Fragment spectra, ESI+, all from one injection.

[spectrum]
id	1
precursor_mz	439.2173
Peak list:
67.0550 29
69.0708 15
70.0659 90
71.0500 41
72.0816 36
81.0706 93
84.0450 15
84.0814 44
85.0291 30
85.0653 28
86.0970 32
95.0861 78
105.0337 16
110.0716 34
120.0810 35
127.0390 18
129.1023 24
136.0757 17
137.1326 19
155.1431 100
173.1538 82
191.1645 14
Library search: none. No confident formula. By mass alone: 173.1538 C10H21O2+, 155.1431 C10H19O+, 137.1326 C10H17+, 136.0757 C8H10NO+, 129.1023 C6H13N2O+, 127.0390 C6H7O3+, 120.0810 C8H10N+, 110.0716 C5H8N3+, 95.0861 C7H11+, 86.0970 C5H12N+, 85.0653 C5H9O+, 84.0450 C4H6NO+. Collision energy 27.5.

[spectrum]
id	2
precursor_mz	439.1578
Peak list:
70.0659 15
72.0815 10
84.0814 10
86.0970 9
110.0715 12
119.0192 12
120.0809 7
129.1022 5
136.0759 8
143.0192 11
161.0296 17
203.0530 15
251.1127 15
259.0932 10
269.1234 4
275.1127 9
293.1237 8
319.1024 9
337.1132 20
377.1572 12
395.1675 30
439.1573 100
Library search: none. No confident formula. Losses from the precursor: CO2 to 395.1675. By mass alone: 136.0759 C8H10NO+, 129.1022 C6H13N2O+, 120.0809 C8H10N+, 110.0715 C5H8N3+, 84.0814 C5H10N+. Collision energy 27.5.

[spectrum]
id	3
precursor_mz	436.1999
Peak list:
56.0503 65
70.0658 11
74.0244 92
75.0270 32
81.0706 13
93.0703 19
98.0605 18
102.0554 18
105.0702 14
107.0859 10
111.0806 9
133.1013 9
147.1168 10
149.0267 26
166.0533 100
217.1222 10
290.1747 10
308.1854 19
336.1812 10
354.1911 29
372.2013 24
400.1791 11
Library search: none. No confident formula. Losses from the precursor: 2 H2O to 400.1791. By mass alone: 147.1168 C11H15+, 133.1013 C10H13+, 111.0806 C7H11O+, 107.0859 C8H11+, 105.0702 C8H9+, 102.0554 C4H8NO2+, 98.0605 C5H8NO+, 93.0703 C7H9+. Collision energy 27.5.

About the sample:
Source given for the study: Vachellia farnesiana
MS platform: Q Exactive
Title: Reference metabolome of Vachellia farnesiana, several tissues, redundant spectra removed
